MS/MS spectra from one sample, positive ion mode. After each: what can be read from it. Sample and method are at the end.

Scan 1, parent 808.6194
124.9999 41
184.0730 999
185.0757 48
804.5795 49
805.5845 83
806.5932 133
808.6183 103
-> Best ion formula, uncertain: C47H87NO7P+. Likely class: Glycerophospholipids. Elutes at 16.6 min.
Fragment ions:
- 808.6183: precursor
- 184.0730: C5H15NO4P+
- 124.9999: C2H6O4P+

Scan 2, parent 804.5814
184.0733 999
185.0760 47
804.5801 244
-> Best ion formula, uncertain: C43H83NO10P+. Elutes at 16.6 min.
Fragment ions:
- 804.5801: precursor
- 184.0733: C5H15NO4P+

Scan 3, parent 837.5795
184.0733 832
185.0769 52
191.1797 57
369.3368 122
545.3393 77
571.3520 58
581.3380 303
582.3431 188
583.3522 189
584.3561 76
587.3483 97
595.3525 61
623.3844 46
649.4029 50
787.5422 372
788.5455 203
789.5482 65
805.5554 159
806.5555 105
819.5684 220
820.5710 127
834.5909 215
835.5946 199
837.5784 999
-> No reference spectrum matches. No confident formula. Losses from the precursor: H2O to 819.5684, CH4O to 805.5554. Elutes at 16.7 min.

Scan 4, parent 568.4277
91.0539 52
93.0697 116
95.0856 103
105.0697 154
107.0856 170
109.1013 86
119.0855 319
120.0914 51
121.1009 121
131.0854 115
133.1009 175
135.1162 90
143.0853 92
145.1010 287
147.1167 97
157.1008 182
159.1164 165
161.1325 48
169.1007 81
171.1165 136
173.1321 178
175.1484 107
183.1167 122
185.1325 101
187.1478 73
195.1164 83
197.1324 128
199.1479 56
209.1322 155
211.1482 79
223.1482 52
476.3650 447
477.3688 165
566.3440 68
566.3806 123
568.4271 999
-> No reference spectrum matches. No confident formula. By mass alone: 173.1321 C13H17+, 171.1165 C13H15+, 169.1007 C13H13+, 161.1325 C12H17+, 159.1164 C12H15+, 157.1008 C12H13+, 147.1167 C11H15+, 145.1010 C11H13+, 143.0853 C11H11+, 133.1009 C10H13+, 131.0854 C10H11+, 121.1009 C9H13+, 119.0855 C9H11+, 109.1013 C8H13+, 107.0856 C8H11+, 105.0697 C8H9+, 95.0856 C7H11+, 93.0697 C7H9+, 91.0539 C7H7+. Elutes at 16.7 min.

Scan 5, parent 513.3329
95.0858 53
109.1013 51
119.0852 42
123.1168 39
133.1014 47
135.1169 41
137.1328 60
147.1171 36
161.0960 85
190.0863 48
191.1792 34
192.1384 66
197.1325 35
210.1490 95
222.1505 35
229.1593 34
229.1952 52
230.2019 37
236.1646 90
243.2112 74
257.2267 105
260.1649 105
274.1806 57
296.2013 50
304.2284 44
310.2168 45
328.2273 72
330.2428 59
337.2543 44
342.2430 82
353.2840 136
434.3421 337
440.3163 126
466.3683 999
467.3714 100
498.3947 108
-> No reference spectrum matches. No confident formula. By mass alone: 137.1328 C10H17+, 109.1013 C8H13+, 95.0858 C7H11+. Elutes at 16.8 min.

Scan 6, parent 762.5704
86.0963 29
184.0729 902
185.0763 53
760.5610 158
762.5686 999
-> Tentatively the lipid PC 33:1;O (C41H81NO9P, [M]+). A better scan would help confirm this. Elutes at 17.1 min.
Fragment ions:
- 762.5686: precursor
- 184.0729: C5H15NO4P+

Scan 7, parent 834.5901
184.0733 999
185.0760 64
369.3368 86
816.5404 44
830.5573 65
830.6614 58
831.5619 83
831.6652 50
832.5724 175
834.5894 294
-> Likely the lipid PC 40:7 (C48H82NO8P, [M+H]+). What was isolated is the M+2 isotope of that ion. Elutes at 17.1 min.

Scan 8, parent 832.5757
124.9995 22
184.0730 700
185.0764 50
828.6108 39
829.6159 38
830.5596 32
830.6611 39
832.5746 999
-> Best ion formula, uncertain: C46H84NNaO8P+. Another ion of the same compound would help confirm this. Elutes at 17.3 min.

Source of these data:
Sample origin: Hyrtios (sponge)
Run details: setting: Solomon Islands; method: C18 reversed phase, positive ESI, Bruker ImpactII Qq-TOF; extract: dichloromethane-methanol (1:1); material: frozen sponge tissue
Title: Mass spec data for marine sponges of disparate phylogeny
